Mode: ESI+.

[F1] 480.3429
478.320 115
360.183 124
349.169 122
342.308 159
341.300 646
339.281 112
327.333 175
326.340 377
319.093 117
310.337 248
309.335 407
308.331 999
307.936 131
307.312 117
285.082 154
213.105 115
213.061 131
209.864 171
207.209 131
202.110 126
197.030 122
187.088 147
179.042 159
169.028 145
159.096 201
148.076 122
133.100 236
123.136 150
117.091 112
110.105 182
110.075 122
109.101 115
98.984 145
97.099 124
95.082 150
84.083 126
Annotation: Best ion formula, uncertain: C24H51NO6P+. A better scan would help confirm this. Observed at 7.7 min.

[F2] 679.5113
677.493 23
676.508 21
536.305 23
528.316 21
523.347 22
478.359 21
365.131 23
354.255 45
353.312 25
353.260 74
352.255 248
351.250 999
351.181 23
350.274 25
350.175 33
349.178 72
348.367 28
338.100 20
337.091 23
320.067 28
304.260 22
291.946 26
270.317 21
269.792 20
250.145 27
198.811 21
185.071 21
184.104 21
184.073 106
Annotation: Best ion formula, uncertain: C38H72NaO8+. Observed at 7.7 min.
Peaks:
- m/z 184.073 C9H12O4+•
- m/z 351.250 C19H36NaO4+

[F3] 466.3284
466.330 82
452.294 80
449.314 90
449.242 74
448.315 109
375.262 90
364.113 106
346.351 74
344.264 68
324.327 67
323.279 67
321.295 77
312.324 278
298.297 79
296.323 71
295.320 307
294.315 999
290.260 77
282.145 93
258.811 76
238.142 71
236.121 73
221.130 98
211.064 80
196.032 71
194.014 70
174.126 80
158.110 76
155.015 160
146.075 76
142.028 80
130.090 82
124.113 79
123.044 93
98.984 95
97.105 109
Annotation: Tentatively the lipid LPE O-18:1 (C23H48NO6P, [M+H]+). Observed at 7.9 min.
Peaks:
- m/z 98.984 H4O4P+
- m/z 123.044 C7H7O2+
- m/z 221.130 C10H22O3P+
- m/z 238.142 C13H20NO3+
- m/z 282.145 C11H25NO5P+
- m/z 294.315 C20H40N+
- m/z 312.324 C20H42NO+
- m/z 324.327 C21H42NO+
- m/z 466.330 precursor

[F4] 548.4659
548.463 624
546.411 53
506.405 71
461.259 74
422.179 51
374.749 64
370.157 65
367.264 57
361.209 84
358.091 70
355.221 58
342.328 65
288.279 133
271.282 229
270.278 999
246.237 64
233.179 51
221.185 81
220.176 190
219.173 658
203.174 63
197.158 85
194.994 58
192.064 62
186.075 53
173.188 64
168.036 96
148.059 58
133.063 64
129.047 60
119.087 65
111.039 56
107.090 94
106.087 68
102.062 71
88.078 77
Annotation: Best ion formula, uncertain: C34H62NO4+. Observed at 8.0 min.
Peaks:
- m/z 106.087 C4H12NO2+
- m/z 186.075 C8H12NO4+
- m/z 219.173 C15H23O+
- m/z 270.278 C17H36NO+
- m/z 548.463 precursor

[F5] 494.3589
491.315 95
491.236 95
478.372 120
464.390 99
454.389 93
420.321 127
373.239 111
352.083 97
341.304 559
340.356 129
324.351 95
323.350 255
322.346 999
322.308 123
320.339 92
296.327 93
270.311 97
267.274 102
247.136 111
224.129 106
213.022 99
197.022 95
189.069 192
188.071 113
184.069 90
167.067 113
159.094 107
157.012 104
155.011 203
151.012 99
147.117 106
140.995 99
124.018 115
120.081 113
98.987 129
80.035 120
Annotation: Tentatively the lipid LPE O-20:1 (C25H52NO6P, [M+H]+). A better scan would help confirm this. Observed at 8.2 min.
Peaks:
- m/z 80.035 CH6NO3+
- m/z 120.081 C8H10N+
- m/z 140.995 C2H6O5P+
- m/z 147.117 C11H15+
- m/z 155.011 C3H8O5P+
- m/z 197.022 C5H10O6P+
- m/z 224.129 C12H18NO3+
- m/z 322.346 C22H44N+
- m/z 340.356 C22H46NO+
- m/z 341.304 C21H41O3+
- m/z 420.321 C22H47NO4P+

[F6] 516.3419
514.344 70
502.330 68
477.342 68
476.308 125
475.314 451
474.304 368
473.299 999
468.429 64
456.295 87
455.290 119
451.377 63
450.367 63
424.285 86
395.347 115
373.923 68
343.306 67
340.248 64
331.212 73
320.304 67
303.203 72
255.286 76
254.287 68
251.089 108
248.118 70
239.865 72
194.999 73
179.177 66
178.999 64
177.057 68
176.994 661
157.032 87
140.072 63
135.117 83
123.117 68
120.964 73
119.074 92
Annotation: Best ion formula, uncertain: C25H52NNaO6P+. Observed at 8.3 min.
Peaks:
- m/z 123.117 C9H15+
- m/z 135.117 C10H15+
- m/z 395.347 C23H48NaO3+
- m/z 455.290 C23H45NaO5P+
- m/z 473.299 C23H47NaO6P+
- m/z 475.314 C23H49NaO6P+
- m/z 476.308 C22H48NNaO6P+
- m/z 502.330 C24H50NNaO6P+

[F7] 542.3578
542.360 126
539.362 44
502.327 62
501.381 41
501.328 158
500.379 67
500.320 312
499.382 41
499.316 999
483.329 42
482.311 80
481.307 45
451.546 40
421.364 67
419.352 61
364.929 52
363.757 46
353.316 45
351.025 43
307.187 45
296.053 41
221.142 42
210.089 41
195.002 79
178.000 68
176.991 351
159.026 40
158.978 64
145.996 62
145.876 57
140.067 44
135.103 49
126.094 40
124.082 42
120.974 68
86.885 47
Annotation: Tentatively the lipid LPE O-22:2 (C27H54NO6P, [M+Na]+). Observed at 8.4 min.
Peaks:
- m/z 140.067 C5H11NNaO2+
- m/z 176.991 C3H7NaO5P+
- m/z 195.002 C3H9NaO6P+
- m/z 421.364 C25H50NaO3+
- m/z 481.307 C25H47NaO5P+
- m/z 499.316 C25H49NaO6P+
- m/z 542.360 precursor

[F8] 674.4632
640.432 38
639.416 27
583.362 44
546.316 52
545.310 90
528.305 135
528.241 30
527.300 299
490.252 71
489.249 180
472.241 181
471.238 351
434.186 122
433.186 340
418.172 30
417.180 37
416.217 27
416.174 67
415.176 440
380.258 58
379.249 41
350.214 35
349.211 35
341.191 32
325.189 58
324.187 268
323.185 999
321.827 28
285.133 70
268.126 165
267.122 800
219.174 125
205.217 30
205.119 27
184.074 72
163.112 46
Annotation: [M+NH4]+ of C39H60O8, probably CC(C)(C)c1cc(CCC(=O)OCC(CO)(CO)COC(=O)CCc2cc(C(C)(C)C)c(O)c(C(C)(C)C)c2)cc(C(C)(C)C)c1O. Observed at 8.5 min.
Chance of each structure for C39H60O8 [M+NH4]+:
- 0.77 CC(C)(C)c1cc(CCC(=O)OCC(CO)(CO)COC(=O)CCc2cc(C(C)(C)C)c(O)c(C(C)(C)C)c2)cc(C(C)(C)C)c1O
- 0.23 other
Peaks:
- m/z 163.112 C11H15O+
- m/z 219.174 C15H23O+ (*Cc1cc(C(C)(C)C)c(O)c(C(C)(C)C)c1)
- m/z 267.122 C14H19O5+
- m/z 285.133 C14H21O6+
- m/z 323.185 C18H27O5+
- m/z 379.249 C22H35O5+
- m/z 380.258 C25H34NO2+
- m/z 433.186 C23H29O8+
- m/z 489.249 C27H37O8+
- m/z 545.310 C31H45O8+

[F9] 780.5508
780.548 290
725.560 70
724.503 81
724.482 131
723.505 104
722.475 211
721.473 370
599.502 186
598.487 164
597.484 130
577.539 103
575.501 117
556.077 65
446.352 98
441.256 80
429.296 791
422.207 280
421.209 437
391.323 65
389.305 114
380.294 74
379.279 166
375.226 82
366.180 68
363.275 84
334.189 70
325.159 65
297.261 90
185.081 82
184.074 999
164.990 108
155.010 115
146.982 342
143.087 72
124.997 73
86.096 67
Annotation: Likely the lipid PC 36:5 (C44H78NO8P, [M+H]+). Observed at 8.5 min.
Peaks:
- m/z 86.096 C5H12N+
- m/z 155.010 C3H8O5P+
- m/z 184.074 C5H15NO4P+
- m/z 185.081 C9H13O4+
- m/z 325.159 C24H21O+
- m/z 389.305 C25H41O3+
- m/z 422.207 C22H33NO5P+
- m/z 429.296 C20H46O7P+
- m/z 575.501 C37H67O4+
- m/z 599.502 C39H67O4+
- m/z 722.475 C40H69NO8P+
- m/z 780.548 precursor

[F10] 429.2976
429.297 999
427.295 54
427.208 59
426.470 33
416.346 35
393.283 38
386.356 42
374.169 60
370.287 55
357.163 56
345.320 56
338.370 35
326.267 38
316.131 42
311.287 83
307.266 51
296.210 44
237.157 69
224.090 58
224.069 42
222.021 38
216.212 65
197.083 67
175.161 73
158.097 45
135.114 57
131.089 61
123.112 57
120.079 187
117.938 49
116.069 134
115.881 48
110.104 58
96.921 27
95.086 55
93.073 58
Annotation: Fragments with one fitting formula: 158.097 C11H12N+, 95.086 C7H11+. Observed at 8.5 min.

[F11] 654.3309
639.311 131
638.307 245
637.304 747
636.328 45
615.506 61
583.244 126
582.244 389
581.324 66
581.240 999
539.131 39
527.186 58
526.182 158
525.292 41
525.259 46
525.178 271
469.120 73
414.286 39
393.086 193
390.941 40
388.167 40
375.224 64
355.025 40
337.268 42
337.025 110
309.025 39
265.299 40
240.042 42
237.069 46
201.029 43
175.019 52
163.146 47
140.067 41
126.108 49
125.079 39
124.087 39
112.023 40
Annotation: Best ion formula, uncertain: C33H54NO8P2+. The call may need more than this one scan. Observed at 8.6 min.
Chance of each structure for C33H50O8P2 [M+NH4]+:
- 0.34 CC(C)(C)c1ccc(OP2(=O)OCC3(CO2)COP(=O)(Oc2ccc(C(C)(C)C)cc2C(C)(C)C)OC3)c(C(C)(C)C)c1
- 0.66 other
Peaks:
- m/z 240.042 C10H11NO4P+
- m/z 393.086 C15H23O8P2+
- m/z 469.120 C21H27O8P2+
- m/z 525.178 C25H35O8P2+
- m/z 581.240 C29H43O8P2+
- m/z 583.244 C28H43NO8P2+•
- m/z 637.304 C33H51O8P2+

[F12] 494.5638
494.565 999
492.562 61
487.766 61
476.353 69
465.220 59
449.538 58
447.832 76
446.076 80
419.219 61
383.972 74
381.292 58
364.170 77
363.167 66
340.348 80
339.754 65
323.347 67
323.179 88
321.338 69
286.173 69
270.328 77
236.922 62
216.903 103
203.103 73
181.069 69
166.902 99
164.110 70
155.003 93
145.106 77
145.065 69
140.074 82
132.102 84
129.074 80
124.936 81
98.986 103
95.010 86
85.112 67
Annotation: Best ion formula, uncertain: C34H72N+. A better scan would help confirm this. Observed at 9.1 min.

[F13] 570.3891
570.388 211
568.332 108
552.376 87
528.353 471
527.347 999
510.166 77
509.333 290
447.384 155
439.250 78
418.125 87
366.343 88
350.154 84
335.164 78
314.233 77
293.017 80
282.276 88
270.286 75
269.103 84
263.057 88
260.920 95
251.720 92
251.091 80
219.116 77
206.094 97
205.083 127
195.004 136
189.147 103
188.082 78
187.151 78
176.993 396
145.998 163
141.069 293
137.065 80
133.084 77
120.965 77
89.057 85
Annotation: Tentatively the lipid LPE O-24:2 (C29H58NO6P, [M+Na]+). Another ion of the same compound would help confirm this. Observed at 9.2 min.
Peaks:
- m/z 141.069 C11H9+
- m/z 145.998 C2H6NNaO3P+
- m/z 176.993 C3H7NaO5P+
- m/z 195.004 C3H9NaO6P+
- m/z 335.164 C15H28O6P+
- m/z 509.333 C27H51NaO5P+
- m/z 527.347 C27H53NaO6P+
- m/z 552.376 C29H56NNaO5P+
- m/z 570.388 precursor

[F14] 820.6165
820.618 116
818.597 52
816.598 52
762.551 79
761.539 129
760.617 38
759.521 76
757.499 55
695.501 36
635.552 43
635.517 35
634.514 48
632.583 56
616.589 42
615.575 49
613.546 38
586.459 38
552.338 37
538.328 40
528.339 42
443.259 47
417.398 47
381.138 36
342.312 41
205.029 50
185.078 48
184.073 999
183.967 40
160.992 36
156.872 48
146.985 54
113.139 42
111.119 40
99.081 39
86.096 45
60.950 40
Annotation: Ion C48H87NO7P+, likely [M+H]+ of C48H86NO7P; structure open. Likely class: Glycerophospholipids. Observed at 9.3 min.
Peaks:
- m/z 86.096 C5H12N+
- m/z 146.985 C4H4O4P+
- m/z 184.073 C5H15NO4P+
- m/z 443.259 C30H35O3+
- m/z 634.514 C35H73NO6P+
- m/z 820.618 precursor

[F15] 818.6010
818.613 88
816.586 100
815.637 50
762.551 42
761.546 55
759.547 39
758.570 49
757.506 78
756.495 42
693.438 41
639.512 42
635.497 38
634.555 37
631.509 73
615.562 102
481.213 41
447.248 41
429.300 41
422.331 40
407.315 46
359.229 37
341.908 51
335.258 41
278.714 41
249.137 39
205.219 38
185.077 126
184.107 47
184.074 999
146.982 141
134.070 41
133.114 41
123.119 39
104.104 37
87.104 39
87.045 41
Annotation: Likely the lipid PC O-40:7 (C48H84NO7P, [M+H]+). Observed at 9.3 min.
Peaks:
- m/z 87.045 C4H7O2+
- m/z 184.074 C5H15NO4P+
- m/z 335.258 C21H35O3+
- m/z 407.315 C25H43O4+
- m/z 447.248 C22H40O7P+
- m/z 761.546 C45H78O7P+
- m/z 818.613 precursor

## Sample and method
Organism: Homo sapiens
MS platform: maXis
Study design: Cross-sectional and some longitudinal sputum samples from adult patients were profiled by untargeted LC-MS/MS to relate sputum metabolome to disease severity and microbiome. Samples were extracted with ethyl acetate/methanol and with ethanol.
Sample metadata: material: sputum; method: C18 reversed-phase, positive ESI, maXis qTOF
Data set: Cross Sectional CF Sputum Samples
